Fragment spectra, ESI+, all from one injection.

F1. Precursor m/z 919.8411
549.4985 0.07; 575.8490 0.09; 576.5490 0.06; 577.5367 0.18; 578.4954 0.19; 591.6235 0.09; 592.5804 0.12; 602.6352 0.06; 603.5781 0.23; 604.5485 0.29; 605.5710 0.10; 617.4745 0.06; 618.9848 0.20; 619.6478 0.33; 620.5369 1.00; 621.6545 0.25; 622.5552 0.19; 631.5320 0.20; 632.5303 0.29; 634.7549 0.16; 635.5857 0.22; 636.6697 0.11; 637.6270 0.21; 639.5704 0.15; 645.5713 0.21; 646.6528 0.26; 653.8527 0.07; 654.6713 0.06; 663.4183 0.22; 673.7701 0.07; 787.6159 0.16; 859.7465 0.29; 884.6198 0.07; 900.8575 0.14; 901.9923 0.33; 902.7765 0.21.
Ion formula probably C57H111N2O6+. This ion alone may not settle the call. It comes off at 1715 s.

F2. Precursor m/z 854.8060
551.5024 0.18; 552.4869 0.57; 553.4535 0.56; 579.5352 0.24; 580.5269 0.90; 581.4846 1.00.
Ion formula probably C53H106NO6+. The selected precursor is its M+2 isotope peak. It comes off at 1715 s.

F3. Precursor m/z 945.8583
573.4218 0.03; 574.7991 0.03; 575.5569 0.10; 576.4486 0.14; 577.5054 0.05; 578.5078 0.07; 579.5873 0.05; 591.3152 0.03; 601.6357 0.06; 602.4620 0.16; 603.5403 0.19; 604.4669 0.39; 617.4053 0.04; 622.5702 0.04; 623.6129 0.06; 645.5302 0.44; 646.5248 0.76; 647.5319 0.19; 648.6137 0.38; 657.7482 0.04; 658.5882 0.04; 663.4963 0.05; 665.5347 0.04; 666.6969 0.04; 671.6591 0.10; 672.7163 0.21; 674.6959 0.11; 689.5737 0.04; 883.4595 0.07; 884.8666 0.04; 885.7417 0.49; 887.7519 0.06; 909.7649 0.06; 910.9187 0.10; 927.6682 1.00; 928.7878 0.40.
Ion formula probably C59H113N2O6+. This ion alone may not settle the call. It comes off at 1717 s.

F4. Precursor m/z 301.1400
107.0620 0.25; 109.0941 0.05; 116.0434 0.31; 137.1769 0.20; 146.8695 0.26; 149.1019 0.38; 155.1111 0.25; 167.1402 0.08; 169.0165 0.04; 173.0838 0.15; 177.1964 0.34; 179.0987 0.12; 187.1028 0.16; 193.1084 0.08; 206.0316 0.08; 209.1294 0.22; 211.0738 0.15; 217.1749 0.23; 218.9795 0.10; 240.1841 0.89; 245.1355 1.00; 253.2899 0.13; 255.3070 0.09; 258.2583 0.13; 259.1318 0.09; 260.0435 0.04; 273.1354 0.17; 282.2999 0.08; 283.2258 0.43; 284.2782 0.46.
Ion formula probably C16H22NaO4+. This scan alone may not settle the call. Much of the strong signal is not assigned to this ion. It comes off at 1720 s.

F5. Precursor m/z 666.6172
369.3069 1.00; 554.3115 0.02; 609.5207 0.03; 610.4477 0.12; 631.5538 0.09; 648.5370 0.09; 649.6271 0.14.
Ion formula probably C45H80NO2+. This scan alone may not settle the call. Much of the strong signal is not assigned to this ion. It comes off at 1721 s.

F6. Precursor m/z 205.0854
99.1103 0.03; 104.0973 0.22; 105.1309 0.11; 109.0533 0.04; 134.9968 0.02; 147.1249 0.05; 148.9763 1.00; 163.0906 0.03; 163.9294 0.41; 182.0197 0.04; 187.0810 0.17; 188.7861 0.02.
The ion is C12H13O3+. This scan alone may not settle the call. Much of the strong signal is not assigned to this ion. It comes off at 1725 s.

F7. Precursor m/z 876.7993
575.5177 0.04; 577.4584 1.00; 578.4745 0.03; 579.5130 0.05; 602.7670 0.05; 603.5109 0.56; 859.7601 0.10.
Ion formula probably C55H106NO6+. This scan alone may not settle the call. Much of the strong signal is not assigned to this ion. It comes off at 1727 s.

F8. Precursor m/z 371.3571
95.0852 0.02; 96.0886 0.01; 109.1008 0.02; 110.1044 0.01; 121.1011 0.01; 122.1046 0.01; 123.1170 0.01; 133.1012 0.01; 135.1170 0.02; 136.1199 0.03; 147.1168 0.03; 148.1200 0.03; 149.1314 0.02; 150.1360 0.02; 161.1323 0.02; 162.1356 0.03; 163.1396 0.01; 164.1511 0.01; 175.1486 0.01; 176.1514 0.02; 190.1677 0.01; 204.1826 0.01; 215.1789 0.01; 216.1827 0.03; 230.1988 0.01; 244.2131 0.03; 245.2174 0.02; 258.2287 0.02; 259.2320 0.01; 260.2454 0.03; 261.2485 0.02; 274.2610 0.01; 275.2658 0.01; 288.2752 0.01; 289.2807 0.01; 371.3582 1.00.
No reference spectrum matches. No confident formula. By mass alone: 161.1323 C12H17+, 147.1168 C11H15+, 135.1170 C10H15+, 133.1012 C10H13+, 123.1170 C9H15+, 121.1011 C9H13+, 109.1008 C8H13+, 95.0852 C7H11+. It comes off at 1743 s.

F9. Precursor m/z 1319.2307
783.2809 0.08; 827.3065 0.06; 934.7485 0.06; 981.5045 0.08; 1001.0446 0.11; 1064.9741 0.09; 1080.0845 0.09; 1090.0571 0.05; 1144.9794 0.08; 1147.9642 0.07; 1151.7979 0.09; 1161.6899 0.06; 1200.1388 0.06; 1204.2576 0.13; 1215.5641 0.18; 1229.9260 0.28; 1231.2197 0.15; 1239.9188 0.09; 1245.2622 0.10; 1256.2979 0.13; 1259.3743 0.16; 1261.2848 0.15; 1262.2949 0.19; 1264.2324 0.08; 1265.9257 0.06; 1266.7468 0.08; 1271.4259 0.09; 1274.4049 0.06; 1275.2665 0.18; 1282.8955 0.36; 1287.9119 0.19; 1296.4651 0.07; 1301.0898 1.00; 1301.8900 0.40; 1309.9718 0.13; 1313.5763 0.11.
The ion is C90H160NO4+. This ion alone may not settle the call. Much of the strong signal is not assigned to this ion. It comes off at 1745 s.

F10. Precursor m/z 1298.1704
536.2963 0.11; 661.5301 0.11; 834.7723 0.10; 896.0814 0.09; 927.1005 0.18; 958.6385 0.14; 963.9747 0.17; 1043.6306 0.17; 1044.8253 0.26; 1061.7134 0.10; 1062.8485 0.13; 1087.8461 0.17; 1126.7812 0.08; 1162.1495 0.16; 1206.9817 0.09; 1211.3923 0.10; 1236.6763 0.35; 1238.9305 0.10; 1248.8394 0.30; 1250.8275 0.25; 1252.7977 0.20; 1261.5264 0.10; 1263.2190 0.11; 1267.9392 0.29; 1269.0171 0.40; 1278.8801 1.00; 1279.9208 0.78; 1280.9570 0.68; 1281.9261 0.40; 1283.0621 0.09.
Ion formula probably C90H153O4+. This ion alone may not settle the call. It comes off at 1745 s.

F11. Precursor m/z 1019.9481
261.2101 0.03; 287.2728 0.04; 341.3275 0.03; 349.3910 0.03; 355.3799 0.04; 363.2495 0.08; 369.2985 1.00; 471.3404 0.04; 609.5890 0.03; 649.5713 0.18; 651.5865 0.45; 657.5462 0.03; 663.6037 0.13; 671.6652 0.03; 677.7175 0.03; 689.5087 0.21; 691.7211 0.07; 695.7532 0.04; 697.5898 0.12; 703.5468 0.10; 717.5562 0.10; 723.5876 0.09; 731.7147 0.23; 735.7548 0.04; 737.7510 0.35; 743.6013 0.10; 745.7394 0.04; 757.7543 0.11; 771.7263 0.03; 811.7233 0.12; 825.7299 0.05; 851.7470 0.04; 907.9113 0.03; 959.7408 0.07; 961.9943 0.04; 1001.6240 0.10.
Ion formula probably C72H123O2+. This scan alone may not settle the call. It comes off at 1746 s.

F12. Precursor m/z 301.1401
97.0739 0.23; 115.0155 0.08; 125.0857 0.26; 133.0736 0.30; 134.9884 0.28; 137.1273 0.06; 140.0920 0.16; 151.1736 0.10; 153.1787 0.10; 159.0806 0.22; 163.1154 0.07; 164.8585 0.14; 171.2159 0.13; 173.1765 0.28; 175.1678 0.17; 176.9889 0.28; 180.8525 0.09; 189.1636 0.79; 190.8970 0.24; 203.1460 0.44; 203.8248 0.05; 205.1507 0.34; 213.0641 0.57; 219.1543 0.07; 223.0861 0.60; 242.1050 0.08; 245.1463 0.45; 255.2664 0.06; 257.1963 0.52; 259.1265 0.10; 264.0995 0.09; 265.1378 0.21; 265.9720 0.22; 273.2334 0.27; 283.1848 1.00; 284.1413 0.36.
Ion formula probably C16H22NaO4+. This scan alone may not settle the call. It comes off at 1748 s.

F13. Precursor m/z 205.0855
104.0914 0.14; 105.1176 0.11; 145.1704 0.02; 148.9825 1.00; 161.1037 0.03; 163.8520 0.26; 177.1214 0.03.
The ion is C12H13O3+. This scan alone may not settle the call. Much of the strong signal is not assigned to this ion. It comes off at 1750 s.

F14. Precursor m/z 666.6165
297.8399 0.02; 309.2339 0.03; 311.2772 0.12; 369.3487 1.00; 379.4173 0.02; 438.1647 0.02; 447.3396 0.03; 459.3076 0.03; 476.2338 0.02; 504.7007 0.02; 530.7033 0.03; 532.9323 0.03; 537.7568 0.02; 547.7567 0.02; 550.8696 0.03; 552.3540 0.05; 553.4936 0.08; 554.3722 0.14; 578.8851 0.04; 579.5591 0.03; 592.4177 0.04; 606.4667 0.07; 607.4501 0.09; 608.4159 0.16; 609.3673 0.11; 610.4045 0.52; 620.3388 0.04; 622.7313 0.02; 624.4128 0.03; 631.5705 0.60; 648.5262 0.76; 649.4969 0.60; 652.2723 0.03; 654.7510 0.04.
Ion formula probably C45H80NO2+. Much of the strong signal is not assigned to this ion. It comes off at 1753 s.

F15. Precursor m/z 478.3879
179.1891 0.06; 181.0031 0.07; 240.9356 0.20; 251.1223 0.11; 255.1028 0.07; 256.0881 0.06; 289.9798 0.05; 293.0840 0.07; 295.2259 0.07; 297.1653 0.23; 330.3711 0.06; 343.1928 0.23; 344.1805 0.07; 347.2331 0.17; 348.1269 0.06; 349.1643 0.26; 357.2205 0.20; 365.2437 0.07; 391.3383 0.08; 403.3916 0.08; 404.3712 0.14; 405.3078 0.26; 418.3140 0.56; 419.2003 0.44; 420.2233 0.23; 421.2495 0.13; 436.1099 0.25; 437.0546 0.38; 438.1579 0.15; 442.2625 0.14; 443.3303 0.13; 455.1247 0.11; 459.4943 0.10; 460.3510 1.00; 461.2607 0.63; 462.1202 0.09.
Ion formula probably C29H52NO4+. Much of the strong signal is not assigned to this ion. It comes off at 1764 s.

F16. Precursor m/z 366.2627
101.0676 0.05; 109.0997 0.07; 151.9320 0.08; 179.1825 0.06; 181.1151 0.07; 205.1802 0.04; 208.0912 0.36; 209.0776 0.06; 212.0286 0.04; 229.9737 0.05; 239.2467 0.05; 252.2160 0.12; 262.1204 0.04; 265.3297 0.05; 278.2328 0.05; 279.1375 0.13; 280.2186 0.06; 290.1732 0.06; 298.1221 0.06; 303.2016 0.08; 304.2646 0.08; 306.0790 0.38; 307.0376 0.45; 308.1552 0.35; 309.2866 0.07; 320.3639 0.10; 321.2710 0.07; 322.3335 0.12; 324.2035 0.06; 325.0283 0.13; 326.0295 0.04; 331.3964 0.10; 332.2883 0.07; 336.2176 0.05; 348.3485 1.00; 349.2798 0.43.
Ion formula probably C21H36NO4+. Much of the strong signal is not assigned to this ion. It comes off at 1769 s.

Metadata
Organism: Homo sapiens
Instrument: LTQ Velos ETD
Run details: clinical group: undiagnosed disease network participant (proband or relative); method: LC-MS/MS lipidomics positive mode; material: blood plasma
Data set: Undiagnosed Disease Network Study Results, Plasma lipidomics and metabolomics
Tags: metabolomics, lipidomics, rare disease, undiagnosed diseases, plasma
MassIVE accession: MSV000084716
